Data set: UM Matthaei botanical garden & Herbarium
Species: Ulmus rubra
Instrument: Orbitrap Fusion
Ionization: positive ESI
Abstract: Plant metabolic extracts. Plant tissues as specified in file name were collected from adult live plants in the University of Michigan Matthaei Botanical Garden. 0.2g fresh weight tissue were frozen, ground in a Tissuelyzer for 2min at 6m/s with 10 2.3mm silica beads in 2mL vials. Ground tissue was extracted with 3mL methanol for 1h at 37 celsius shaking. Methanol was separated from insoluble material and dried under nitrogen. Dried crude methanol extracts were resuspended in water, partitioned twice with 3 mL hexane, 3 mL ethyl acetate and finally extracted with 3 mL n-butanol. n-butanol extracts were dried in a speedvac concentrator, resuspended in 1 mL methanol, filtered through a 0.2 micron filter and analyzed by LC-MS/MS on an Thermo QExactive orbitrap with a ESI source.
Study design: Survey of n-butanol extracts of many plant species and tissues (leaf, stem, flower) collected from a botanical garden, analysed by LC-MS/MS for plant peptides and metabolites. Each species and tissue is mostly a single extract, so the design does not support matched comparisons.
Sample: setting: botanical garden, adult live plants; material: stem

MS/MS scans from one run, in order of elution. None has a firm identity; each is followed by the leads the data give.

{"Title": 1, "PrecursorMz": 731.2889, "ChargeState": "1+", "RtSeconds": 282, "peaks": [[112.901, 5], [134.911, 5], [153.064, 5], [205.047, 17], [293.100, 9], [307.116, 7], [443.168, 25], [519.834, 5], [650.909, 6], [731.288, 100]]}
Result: Tentative composition C35H48NaO15+. A better scan would help confirm this.
Peaks:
  m/z 205.047 C9H10NaO4+
  m/z 293.100 C13H18NaO6+
  m/z 307.116 C14H20NaO6+
  m/z 443.168 C22H28NaO8+
  m/z 731.288 C35H48NaO15+ precursor

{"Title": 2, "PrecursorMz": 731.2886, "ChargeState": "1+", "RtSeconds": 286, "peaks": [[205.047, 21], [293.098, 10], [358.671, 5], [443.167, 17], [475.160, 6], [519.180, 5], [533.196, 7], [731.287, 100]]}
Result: Tentative composition C35H48NaO15+.
Peaks:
  m/z 205.047 C9H10NaO4+
  m/z 293.098 C13H18NaO6+
  m/z 443.167 C22H28NaO8+
  m/z 731.287 C35H48NaO15+ precursor

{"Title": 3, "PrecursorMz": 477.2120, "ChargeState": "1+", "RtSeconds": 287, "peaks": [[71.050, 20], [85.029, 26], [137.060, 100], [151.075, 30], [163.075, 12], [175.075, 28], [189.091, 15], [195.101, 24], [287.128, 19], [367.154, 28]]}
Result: Ion C25H33O9+, likely [M+H]+ of C25H32O9; structure open.
Peaks:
  m/z 71.050 C4H7O+
  m/z 85.029 C4H5O2+
  m/z 137.060 C8H9O2+
  m/z 151.075 C9H11O2+
  m/z 163.075 C10H11O2+
  m/z 175.075 C11H11O2+
  m/z 189.091 C12H13O2+
  m/z 195.101 C11H15O3+
  m/z 287.128 C17H19O4+
  m/z 367.154 C22H23O5+

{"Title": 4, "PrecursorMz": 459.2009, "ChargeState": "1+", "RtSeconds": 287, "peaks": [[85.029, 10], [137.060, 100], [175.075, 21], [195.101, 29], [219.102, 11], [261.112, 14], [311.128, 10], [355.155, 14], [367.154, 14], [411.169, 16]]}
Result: Tentative composition C25H31O8+.
Peaks:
  m/z 85.029 C4H5O2+
  m/z 137.060 C8H9O2+
  m/z 175.075 C11H11O2+
  m/z 195.101 C11H15O3+
  m/z 219.102 C13H15O3+
  m/z 261.112 C15H17O4+
  m/z 311.128 C19H19O4+
  m/z 355.155 C21H23O5+
  m/z 367.154 C22H23O5+ (loss of C3H8O3)

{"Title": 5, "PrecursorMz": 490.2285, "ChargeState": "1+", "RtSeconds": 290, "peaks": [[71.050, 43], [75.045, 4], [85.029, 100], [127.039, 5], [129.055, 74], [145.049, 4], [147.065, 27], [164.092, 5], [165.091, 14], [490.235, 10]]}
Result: Tentatively Eugenol rutinoside, C=CCc1ccc(OC2OC(COC3OC(C)C(O)C(O)C3O)C(O)C(O)C2O)c(OC)c1 or a related isomer (C22H32O11, [M+NH4]+).
Structure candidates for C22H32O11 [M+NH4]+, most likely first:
  Eugenol rutinoside, C=CCc1ccc(OC2OC(COC3OC(C)C(O)C(O)C3O)C(O)C(O)C2O)c(OC)c1 35%
  not listed 65%
Peaks:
  m/z 71.050 C4H7O+
  m/z 75.045 C3H7O2+
  m/z 85.029 C4H5O2+
  m/z 127.039 C6H7O3+
  m/z 129.055 C6H9O3+
  m/z 147.065 C6H11O4+
  m/z 164.092 C6H14NO4+
  m/z 165.091 C10H13O2+

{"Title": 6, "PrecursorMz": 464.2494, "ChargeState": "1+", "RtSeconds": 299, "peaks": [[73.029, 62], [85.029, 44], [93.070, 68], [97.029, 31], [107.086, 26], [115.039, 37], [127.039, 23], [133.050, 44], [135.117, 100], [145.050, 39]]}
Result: Tentatively CC1(C)C2C=C(COC3OC(COC4OCC(O)(CO)C4O)C(O)C(O)C3O)CC1C2 or a related isomer (C21H34O10, [M+NH4]+). Likely class: Prenol lipids.
Structure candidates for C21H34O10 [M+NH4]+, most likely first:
  CC1(C)C2CC=C(COC3OC(COC4OCC(O)(CO)C4O)C(O)C(O)C3O)C1C2 7%
  CC1(C)C2CC=C(COC3OC(COC4OC(CO)C(O)C4O)C(O)C(O)C3O)C1C2 6%
  CC1(C)C2C=C(COC3OC(COC4OCC(O)(CO)C4O)C(O)C(O)C3O)CC1C2 6%
  CC1(C)C2CC=C(COC3OC(COC4OCC(O)C(O)C4O)C(O)C(O)C3O)C1C2 5%
  not listed 76%
Peaks:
  m/z 73.029 C3H5O2+
  m/z 85.029 C4H5O2+
  m/z 93.070 C7H9+
  m/z 97.029 C5H5O2+
  m/z 107.086 C8H11+
  m/z 115.039 C5H7O3+
  m/z 127.039 C6H7O3+
  m/z 133.050 C5H9O4+
  m/z 135.117 C10H15+
  m/z 145.050 C6H9O4+

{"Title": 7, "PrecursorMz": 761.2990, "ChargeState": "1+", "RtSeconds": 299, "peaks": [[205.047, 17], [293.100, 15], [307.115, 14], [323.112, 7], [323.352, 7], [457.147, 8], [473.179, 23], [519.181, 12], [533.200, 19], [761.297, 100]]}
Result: Tentative composition C36H50NaO16+.
Peaks:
  m/z 205.047 C9H10NaO4+
  m/z 293.100 C13H18NaO6+
  m/z 307.115 C14H20NaO6+
  m/z 457.147 C22H26NaO9+
  m/z 761.297 C36H50NaO16+ precursor

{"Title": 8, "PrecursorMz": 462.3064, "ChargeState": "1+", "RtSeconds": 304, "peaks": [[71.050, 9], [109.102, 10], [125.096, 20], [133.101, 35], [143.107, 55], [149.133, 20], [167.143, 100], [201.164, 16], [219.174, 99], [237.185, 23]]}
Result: Ion C23H44NO8+, likely [M+NH4]+ of C23H40O8; structure open.
Peaks:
  m/z 71.050 C4H7O+
  m/z 109.102 C8H13+
  m/z 125.096 C8H13O+
  m/z 133.101 C10H13+
  m/z 143.107 C8H15O2+
  m/z 149.133 C11H17+
  m/z 167.143 C11H19O+
  m/z 201.164 C15H21+
  m/z 219.174 C15H23O+
  m/z 237.185 C15H25O2+

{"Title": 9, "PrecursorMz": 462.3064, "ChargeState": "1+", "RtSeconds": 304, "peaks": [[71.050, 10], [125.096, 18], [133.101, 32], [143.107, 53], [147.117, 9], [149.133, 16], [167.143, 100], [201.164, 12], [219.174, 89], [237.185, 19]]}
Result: Ion C23H44NO8+, likely [M+NH4]+ of C23H40O8; structure open.
Peaks:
  m/z 71.050 C4H7O+
  m/z 125.096 C8H13O+
  m/z 133.101 C10H13+
  m/z 143.107 C8H15O2+
  m/z 147.117 C11H15+
  m/z 149.133 C11H17+
  m/z 167.143 C11H19O+
  m/z 201.164 C15H21+
  m/z 219.174 C15H23O+
  m/z 237.185 C15H25O2+

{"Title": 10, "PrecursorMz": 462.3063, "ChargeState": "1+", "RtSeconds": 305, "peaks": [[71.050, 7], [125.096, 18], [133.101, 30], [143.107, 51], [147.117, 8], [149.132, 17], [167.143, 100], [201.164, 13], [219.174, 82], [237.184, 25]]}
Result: Ion C23H44NO8+, likely [M+NH4]+ of C23H40O8; structure open.
Peaks:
  m/z 71.050 C4H7O+
  m/z 125.096 C8H13O+
  m/z 133.101 C10H13+
  m/z 143.107 C8H15O2+
  m/z 147.117 C11H15+
  m/z 149.132 C11H17+
  m/z 167.143 C11H19O+
  m/z 201.164 C15H21+
  m/z 219.174 C15H23O+
  m/z 237.184 C15H25O2+

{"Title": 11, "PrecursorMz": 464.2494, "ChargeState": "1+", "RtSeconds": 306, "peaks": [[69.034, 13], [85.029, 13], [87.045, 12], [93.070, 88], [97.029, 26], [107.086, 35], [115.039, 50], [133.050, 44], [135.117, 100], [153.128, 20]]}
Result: Tentatively CC1(C)C2CC=C(COC3OC(COC4OCC(O)C(O)C4O)C(O)C(O)C3O)C1C2 or a related isomer (C21H34O10, [M+NH4]+).
Peaks:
  m/z 69.034 C4H5O+
  m/z 85.029 C4H5O2+
  m/z 87.045 C4H7O2+
  m/z 93.070 C7H9+
  m/z 97.029 C5H5O2+
  m/z 107.086 C8H11+
  m/z 115.039 C5H7O3+
  m/z 133.050 C5H9O4+
  m/z 135.117 C10H15+
  m/z 153.128 C10H17O+

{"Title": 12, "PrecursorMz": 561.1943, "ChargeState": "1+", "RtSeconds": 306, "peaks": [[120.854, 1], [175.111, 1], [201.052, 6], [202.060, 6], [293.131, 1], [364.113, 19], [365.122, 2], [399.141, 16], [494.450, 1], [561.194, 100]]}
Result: Ion C26H34NaO12+, likely [M+Na]+ of C26H34O12; structure open. Likely class: Lignan glycosides.
Structure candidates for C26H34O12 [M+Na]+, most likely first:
  Citrusin A, COc1cc(C=CCO)ccc1OC(CO)C(O)c1ccc(OC2OC(CO)C(O)C(O)C2O)c(OC)c1 17%
  not listed 83%
Peaks:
  m/z 175.111 C12H15O+
  m/z 201.052 C10H10NaO3+
  m/z 202.060 C10H11NaO3+•
  m/z 364.113 C16H21NaO8+•
  m/z 399.141 C20H24NaO7+
  m/z 561.194 C26H34NaO12+ precursor

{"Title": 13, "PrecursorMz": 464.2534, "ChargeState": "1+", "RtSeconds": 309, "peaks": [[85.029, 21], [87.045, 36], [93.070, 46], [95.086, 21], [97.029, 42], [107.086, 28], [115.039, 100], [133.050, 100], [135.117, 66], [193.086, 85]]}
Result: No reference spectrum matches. Formula candidates: C27H34N3O4+ (100% of fragment height). Fragments with one fitting formula: 135.117 C10H15+, 115.039 C5H7O3+, 107.086 C8H11+, 97.029 C5H5O2+, 95.086 C7H11+, 93.070 C7H9+, 87.045 C4H7O2+, 85.029 C4H5O2+.

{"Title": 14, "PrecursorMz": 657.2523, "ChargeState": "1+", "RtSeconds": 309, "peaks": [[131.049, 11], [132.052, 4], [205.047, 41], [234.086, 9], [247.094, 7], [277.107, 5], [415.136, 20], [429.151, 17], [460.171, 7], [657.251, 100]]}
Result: Ion C32H42NaO13+, likely [M+Na]+ of C32H42O13; structure open.
Structure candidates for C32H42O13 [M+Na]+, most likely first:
  COc1cc(C(O)C(CO)Oc2c(OC)cc(C(O)C(CO)Oc3c(OC)cc(CCCO)cc3OC)cc2OC)ccc1O (in silico) 13%
  not listed 87%
Peaks:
  m/z 131.049 C9H7O+
  m/z 205.047 C9H10NaO4+
  m/z 234.086 C11H15NaO4+•
  m/z 247.094 C12H16NaO4+
  m/z 277.107 C15H17O5+
  m/z 415.136 C20H24NaO8+
  m/z 429.151 C21H26NaO8+
  m/z 460.171 C22H29NaO9+•
  m/z 657.251 C32H42NaO13+ precursor

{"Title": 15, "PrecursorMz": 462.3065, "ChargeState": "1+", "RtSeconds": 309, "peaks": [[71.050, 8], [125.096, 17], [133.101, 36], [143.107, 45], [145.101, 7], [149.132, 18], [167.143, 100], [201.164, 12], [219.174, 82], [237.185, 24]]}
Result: Ion C23H44NO8+, likely [M+NH4]+ of C23H40O8; structure open.
Peaks:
  m/z 71.050 C4H7O+
  m/z 125.096 C8H13O+
  m/z 133.101 C10H13+
  m/z 143.107 C8H15O2+
  m/z 145.101 C11H13+
  m/z 149.132 C11H17+
  m/z 167.143 C11H19O+
  m/z 201.164 C15H21+
  m/z 219.174 C15H23O+
  m/z 237.185 C15H25O2+

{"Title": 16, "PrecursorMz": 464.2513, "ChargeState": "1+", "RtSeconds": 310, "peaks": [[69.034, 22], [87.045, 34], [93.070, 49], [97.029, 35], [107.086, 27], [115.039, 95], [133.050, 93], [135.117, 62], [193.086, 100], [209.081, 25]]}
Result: Tentatively CC1(C)C2C=C(COC3OC(COC4OCC(O)(CO)C4O)C(O)C(O)C3O)CC1C2 or a related isomer (C21H34O10, [M+NH4]+). Likely class: Prenol lipids.
Structure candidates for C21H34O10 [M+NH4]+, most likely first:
  CC1(C)C2CC=C(COC3OC(COC4OCC(O)(CO)C4O)C(O)C(O)C3O)C1C2 7%
  CC1(C)C2CC=C(COC3OC(COC4OC(CO)C(O)C4O)C(O)C(O)C3O)C1C2 6%
  CC1(C)C2C=C(COC3OC(COC4OCC(O)(CO)C4O)C(O)C(O)C3O)CC1C2 6%
  CC1(C)C2CC=C(COC3OC(COC4OCC(O)C(O)C4O)C(O)C(O)C3O)C1C2 5%
  not listed 76%
Peaks:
  m/z 69.034 C4H5O+
  m/z 87.045 C4H7O2+
  m/z 93.070 C7H9+
  m/z 97.029 C5H5O2+
  m/z 107.086 C8H11+
  m/z 115.039 C5H7O3+
  m/z 133.050 C5H9O4+
  m/z 135.117 C10H15+
  m/z 193.086 C11H13O3+
  m/z 209.081 C11H13O4+

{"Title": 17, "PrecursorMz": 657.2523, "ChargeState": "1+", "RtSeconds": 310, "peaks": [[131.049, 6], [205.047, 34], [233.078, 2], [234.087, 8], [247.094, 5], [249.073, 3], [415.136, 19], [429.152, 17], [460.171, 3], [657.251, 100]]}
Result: Ion C32H42NaO13+, likely [M+Na]+ of C32H42O13; structure open.
Structure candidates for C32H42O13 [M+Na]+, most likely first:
  COc1cc(C(O)C(CO)Oc2c(OC)cc(C(O)C(CO)Oc3c(OC)cc(CCCO)cc3OC)cc2OC)ccc1O (in silico) 13%
  not listed 87%
Peaks:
  m/z 131.049 C9H7O+
  m/z 205.047 C9H10NaO4+
  m/z 233.078 C11H14NaO4+
  m/z 234.087 C11H15NaO4+•
  m/z 247.094 C12H16NaO4+
  m/z 249.073 C11H14NaO5+
  m/z 415.136 C20H24NaO8+
  m/z 429.152 C21H26NaO8+
  m/z 657.251 C32H42NaO13+ precursor

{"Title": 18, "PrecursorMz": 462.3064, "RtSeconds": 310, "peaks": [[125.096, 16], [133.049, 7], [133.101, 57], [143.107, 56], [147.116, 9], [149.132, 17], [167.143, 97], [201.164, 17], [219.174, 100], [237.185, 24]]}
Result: Ion C23H44NO8+, likely [M+NH4]+ of C23H40O8; structure open.
Peaks:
  m/z 125.096 C8H13O+
  m/z 133.049 C5H9O4+
  m/z 133.101 C10H13+
  m/z 143.107 C8H15O2+
  m/z 147.116 C11H15+
  m/z 149.132 C11H17+
  m/z 167.143 C11H19O+
  m/z 201.164 C15H21+
  m/z 219.174 C15H23O+
  m/z 237.185 C15H25O2+

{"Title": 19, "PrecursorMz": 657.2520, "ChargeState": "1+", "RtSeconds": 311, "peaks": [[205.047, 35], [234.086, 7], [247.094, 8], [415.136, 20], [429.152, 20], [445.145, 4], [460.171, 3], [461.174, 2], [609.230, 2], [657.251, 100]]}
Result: Ion C32H42NaO13+, likely [M+Na]+ of C32H42O13; structure open.
Structure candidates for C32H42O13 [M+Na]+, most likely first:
  COc1cc(C(O)C(CO)Oc2c(OC)cc(C(O)C(CO)Oc3c(OC)cc(CCCO)cc3OC)cc2OC)ccc1O (in silico) 13%
  not listed 87%
Peaks:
  m/z 205.047 C9H10NaO4+
  m/z 234.086 C11H15NaO4+•
  m/z 247.094 C12H16NaO4+
  m/z 415.136 C20H24NaO8+
  m/z 429.152 C21H26NaO8+
  m/z 609.230 C31H38NaO11+ (loss of CH4O2)
  m/z 657.251 C32H42NaO13+ precursor

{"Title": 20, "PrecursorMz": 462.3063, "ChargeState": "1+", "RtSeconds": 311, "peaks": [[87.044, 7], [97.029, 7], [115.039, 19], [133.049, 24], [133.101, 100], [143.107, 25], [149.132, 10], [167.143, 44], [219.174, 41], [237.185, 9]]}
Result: Tentative composition C23H44NO8+.
Peaks:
  m/z 87.044 C4H7O2+
  m/z 97.029 C5H5O2+
  m/z 115.039 C5H7O3+
  m/z 133.049 C5H9O4+
  m/z 133.101 C10H13+
  m/z 143.107 C8H15O2+
  m/z 149.132 C11H17+
  m/z 167.143 C11H19O+
  m/z 219.174 C15H23O+
  m/z 237.185 C15H25O2+

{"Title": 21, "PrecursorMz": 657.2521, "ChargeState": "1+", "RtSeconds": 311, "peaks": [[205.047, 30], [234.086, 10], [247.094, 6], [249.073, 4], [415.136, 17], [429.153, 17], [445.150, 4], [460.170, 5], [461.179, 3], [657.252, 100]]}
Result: Ion C32H42NaO13+, likely [M+Na]+ of C32H42O13; structure open.
Structure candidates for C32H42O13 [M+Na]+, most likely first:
  COc1cc(C(O)C(CO)Oc2c(OC)cc(C(O)C(CO)Oc3c(OC)cc(CCCO)cc3OC)cc2OC)ccc1O (in silico) 13%
  not listed 87%
Peaks:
  m/z 205.047 C9H10NaO4+
  m/z 234.086 C11H15NaO4+•
  m/z 247.094 C12H16NaO4+
  m/z 249.073 C11H14NaO5+
  m/z 415.136 C20H24NaO8+
  m/z 445.150 C23H25O9+
  m/z 460.170 C22H29NaO9+•
  m/z 657.252 C32H42NaO13+ precursor

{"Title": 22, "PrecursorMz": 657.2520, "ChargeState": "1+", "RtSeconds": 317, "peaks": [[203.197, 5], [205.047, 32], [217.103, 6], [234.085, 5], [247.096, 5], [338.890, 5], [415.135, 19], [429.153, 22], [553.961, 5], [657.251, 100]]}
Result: Ion C32H42NaO13+, likely [M+Na]+ of C32H42O13; structure open.
Structure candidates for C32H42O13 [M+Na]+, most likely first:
  COc1cc(C(O)C(CO)Oc2c(OC)cc(C(O)C(CO)Oc3c(OC)cc(CCCO)cc3OC)cc2OC)ccc1O (in silico) 13%
  not listed 87%
Peaks:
  m/z 205.047 C9H10NaO4+
  m/z 234.085 C11H15NaO4+•
  m/z 247.096 C14H15O4+
  m/z 415.135 C20H24NaO8+
  m/z 657.251 C32H42NaO13+ precursor

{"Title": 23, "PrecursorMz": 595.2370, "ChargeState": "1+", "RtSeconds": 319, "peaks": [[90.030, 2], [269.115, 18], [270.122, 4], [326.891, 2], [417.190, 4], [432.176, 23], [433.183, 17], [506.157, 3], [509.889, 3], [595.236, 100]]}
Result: The ion is C29H39O13+. A better scan would help confirm this.

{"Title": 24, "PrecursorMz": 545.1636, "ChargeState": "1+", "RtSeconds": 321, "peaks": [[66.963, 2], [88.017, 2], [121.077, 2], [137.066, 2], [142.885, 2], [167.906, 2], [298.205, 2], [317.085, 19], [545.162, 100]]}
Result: Tentative composition C25H30NaO12+.
Structure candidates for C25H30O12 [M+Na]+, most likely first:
  Lysidiside l, Oc1ccc(C=Cc2cc(O)cc(OC3OC(COC4OCC(O)C(O)C4O)C(O)C(O)C3O)c2)cc1 12%
  not listed 88%
Peaks:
  m/z 317.085 C11H18NaO9+
  m/z 545.162 C25H30NaO12+ precursor

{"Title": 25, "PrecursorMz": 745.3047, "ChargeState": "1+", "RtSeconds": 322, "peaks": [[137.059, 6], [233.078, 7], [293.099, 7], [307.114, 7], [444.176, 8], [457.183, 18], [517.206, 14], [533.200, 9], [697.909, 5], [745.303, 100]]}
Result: Ion C36H50NaO15+, likely [M+Na]+ of C36H50O15; structure open.
Peaks:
  m/z 137.059 C8H9O2+
  m/z 233.078 C11H14NaO4+
  m/z 293.099 C13H18NaO6+
  m/z 457.183 C23H30NaO8+
  m/z 745.303 C36H50NaO15+ precursor

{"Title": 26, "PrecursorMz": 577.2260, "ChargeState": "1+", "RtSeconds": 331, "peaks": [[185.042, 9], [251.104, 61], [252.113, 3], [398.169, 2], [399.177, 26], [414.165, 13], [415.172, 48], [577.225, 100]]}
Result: Tentatively Cc1cc2c(C(C)C)ccc(C)c2c(OC2OC(CO)C(O)C(O)C2O)c1OC1OC(CO)C(O)C(O)C1O or a related isomer (C27H38O12, [M+Na]+).
Structure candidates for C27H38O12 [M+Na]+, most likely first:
  Cc1cc2c(C(C)C)ccc(C)c2c(OC2OC(CO)C(O)C(O)C2O)c1OC1OC(CO)C(O)C(O)C1O 41%
  not listed 59%
Peaks:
  m/z 185.042 C6H10NaO5+
  m/z 251.104 C15H16NaO2+
  m/z 399.177 C21H28NaO6+
  m/z 414.165 C21H27NaO7+•
  m/z 415.172 C21H28NaO7+
  m/z 577.225 C27H38NaO12+ precursor

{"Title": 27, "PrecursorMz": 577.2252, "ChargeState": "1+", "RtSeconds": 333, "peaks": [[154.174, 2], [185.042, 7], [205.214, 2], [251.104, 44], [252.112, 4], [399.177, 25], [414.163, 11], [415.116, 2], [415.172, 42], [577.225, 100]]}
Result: Tentatively Cc1cc2c(C(C)C)ccc(C)c2c(OC2OC(CO)C(O)C(O)C2O)c1OC1OC(CO)C(O)C(O)C1O or a related isomer (C27H38O12, [M+Na]+).
Structure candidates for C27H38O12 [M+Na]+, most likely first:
  Cc1cc2c(C(C)C)ccc(C)c2c(OC2OC(CO)C(O)C(O)C2O)c1OC1OC(CO)C(O)C(O)C1O 41%
  not listed 59%
Peaks:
  m/z 185.042 C6H10NaO5+
  m/z 251.104 C15H16NaO2+
  m/z 399.177 C21H28NaO6+
  m/z 414.163 C21H27NaO7+•
  m/z 415.172 C21H28NaO7+
  m/z 577.225 C27H38NaO12+ precursor

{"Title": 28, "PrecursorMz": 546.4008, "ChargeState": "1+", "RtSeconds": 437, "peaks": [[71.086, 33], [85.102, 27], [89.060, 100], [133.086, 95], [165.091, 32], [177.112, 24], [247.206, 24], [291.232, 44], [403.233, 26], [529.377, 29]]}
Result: Tentatively CCCCCCCCCc1ccc(OCCOCCOCCOCCOCCOCCOCCO)cc1 or a related isomer (C29H52O8, [M+NH4]+).
Structure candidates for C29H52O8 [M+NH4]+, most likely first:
  CCCCCCCCCc1ccc(OCCOCCOCCOCCOCCOCCOCCO)cc1 21%
  CCCCCCC(C)(C)c1ccc(OCCOCCOCCOCCOCCOCCOCCO)cc1 18%
  not listed 61%
Peaks:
  m/z 71.086 C5H11+
  m/z 85.102 C6H13+
  m/z 165.091 C10H13O2+
  m/z 247.206 C17H27O+
  m/z 291.232 C19H31O2+
  m/z 403.233 C20H35O8+

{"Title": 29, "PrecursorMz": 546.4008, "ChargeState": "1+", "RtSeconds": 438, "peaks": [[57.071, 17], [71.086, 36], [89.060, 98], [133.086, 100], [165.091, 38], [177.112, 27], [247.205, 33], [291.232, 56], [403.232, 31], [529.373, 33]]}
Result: Tentatively CCCCCCCCCc1ccc(OCCOCCOCCOCCOCCOCCOCCO)cc1 or a related isomer (C29H52O8, [M+NH4]+).
Structure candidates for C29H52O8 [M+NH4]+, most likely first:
  CCCCCCCCCc1ccc(OCCOCCOCCOCCOCCOCCOCCO)cc1 21%
  CCCCCCC(C)(C)c1ccc(OCCOCCOCCOCCOCCOCCOCCO)cc1 18%
  not listed 61%
Peaks:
  m/z 57.071 C4H9+
  m/z 71.086 C5H11+
  m/z 165.091 C10H13O2+
  m/z 247.205 C17H27O+
  m/z 291.232 C19H31O2+
  m/z 403.232 C20H35O8+
  m/z 529.373 C29H53O8+ (loss of NH3)

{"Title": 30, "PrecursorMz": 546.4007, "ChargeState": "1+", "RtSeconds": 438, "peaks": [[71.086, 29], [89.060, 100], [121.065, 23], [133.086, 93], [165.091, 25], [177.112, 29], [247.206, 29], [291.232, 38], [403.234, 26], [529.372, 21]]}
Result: Tentatively CCCCCCCCCc1ccc(OCCOCCOCCOCCOCCOCCOCCO)cc1 or a related isomer (C29H52O8, [M+NH4]+).
Structure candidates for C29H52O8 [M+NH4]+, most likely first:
  CCCCCCCCCc1ccc(OCCOCCOCCOCCOCCOCCOCCO)cc1 22%
  CCCCCCC(C)(C)c1ccc(OCCOCCOCCOCCOCCOCCOCCO)cc1 18%
  not listed 60%
Peaks:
  m/z 71.086 C5H11+
  m/z 121.065 C8H9O+
  m/z 165.091 C10H13O2+
  m/z 247.206 C17H27O+
  m/z 291.232 C19H31O2+
  m/z 403.234 C20H35O8+
  m/z 529.372 C29H53O8+ (loss of NH3)

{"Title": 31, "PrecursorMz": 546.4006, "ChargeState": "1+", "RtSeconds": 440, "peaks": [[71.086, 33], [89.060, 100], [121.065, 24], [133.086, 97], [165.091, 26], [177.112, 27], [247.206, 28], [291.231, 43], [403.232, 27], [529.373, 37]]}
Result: Tentatively CCCCCCCCCc1ccc(OCCOCCOCCOCCOCCOCCOCCO)cc1 or a related isomer (C29H52O8, [M+NH4]+).
Structure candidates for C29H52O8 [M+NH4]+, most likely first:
  CCCCCCCCCc1ccc(OCCOCCOCCOCCOCCOCCOCCO)cc1 22%
  CCCCCCC(C)(C)c1ccc(OCCOCCOCCOCCOCCOCCOCCO)cc1 18%
  not listed 60%
Peaks:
  m/z 71.086 C5H11+
  m/z 121.065 C8H9O+
  m/z 165.091 C10H13O2+
  m/z 247.206 C17H27O+
  m/z 291.231 C19H31O2+
  m/z 403.232 C20H35O8+
  m/z 529.373 C29H53O8+ (loss of NH3)

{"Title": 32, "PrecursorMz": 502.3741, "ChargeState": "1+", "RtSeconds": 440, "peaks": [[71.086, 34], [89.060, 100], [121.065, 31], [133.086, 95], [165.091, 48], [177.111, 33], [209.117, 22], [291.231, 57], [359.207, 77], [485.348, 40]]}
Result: Tentatively CCCCCCCCCc1ccc(OCCOCCOCCOCCOCCOCCO)cc1 or a related isomer (C27H48O7, [M+NH4]+). Likely class: Benzene and substituted derivatives.
Structure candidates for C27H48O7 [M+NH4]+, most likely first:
  CCCCCCC(C)(C)c1ccc(OCCOCCOCCOCCOCCOCCO)cc1 21%
  CCCCCCCCCc1ccc(OCCOCCOCCOCCOCCOCCO)cc1 14%
  not listed 65%
Peaks:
  m/z 71.086 C5H11+
  m/z 121.065 C8H9O+
  m/z 165.091 C10H13O2+
  m/z 209.117 C12H17O3+
  m/z 359.207 C18H31O7+
  m/z 485.348 C27H49O7+ (loss of NH3)

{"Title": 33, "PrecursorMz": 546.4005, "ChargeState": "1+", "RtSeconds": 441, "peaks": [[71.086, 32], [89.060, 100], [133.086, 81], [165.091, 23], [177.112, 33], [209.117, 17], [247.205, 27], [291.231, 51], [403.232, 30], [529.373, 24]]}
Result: Tentatively CCCCCCCCCc1ccc(OCCOCCOCCOCCOCCOCCOCCO)cc1 or a related isomer (C29H52O8, [M+NH4]+).
Structure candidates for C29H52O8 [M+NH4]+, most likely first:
  CCCCCCCCCc1ccc(OCCOCCOCCOCCOCCOCCOCCO)cc1 21%
  CCCCCCC(C)(C)c1ccc(OCCOCCOCCOCCOCCOCCOCCO)cc1 18%
  not listed 61%
Peaks:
  m/z 71.086 C5H11+
  m/z 165.091 C10H13O2+
  m/z 209.117 C12H17O3+
  m/z 247.205 C17H27O+
  m/z 291.231 C19H31O2+
  m/z 403.232 C20H35O8+
  m/z 529.373 C29H53O8+ (loss of NH3)

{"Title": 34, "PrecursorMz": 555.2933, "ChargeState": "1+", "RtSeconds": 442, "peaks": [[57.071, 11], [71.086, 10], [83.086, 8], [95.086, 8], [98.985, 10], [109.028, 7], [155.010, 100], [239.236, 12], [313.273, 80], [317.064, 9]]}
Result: Likely the lipid LPI 16:0 (C25H49O12P, [M+H-H2O]+).
Peaks:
  m/z 57.071 C4H9+
  m/z 71.086 C5H11+
  m/z 83.086 C6H11+
  m/z 95.086 C7H11+
  m/z 98.985 H4O4P+
  m/z 109.028 C6H5O2+
  m/z 155.010 C3H8O5P+
  m/z 239.236 C16H31O+
  m/z 313.273 C19H37O3+
  m/z 317.064 C9H18O10P+
